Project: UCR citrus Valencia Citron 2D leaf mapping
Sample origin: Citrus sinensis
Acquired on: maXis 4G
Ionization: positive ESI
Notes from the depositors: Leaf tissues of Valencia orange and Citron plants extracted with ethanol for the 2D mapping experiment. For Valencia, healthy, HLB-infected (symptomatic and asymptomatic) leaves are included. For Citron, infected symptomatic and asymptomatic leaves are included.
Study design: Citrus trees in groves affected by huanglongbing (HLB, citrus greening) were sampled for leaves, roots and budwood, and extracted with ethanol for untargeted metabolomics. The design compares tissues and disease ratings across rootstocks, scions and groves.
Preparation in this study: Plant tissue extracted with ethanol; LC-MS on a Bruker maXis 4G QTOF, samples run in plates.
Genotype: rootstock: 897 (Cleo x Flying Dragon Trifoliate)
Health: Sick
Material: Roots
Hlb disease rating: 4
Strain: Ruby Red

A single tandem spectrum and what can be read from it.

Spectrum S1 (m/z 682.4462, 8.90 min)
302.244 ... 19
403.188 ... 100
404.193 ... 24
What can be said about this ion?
Tentative formulas, best first: C37H65NO8P+ (76% of fragment height). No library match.
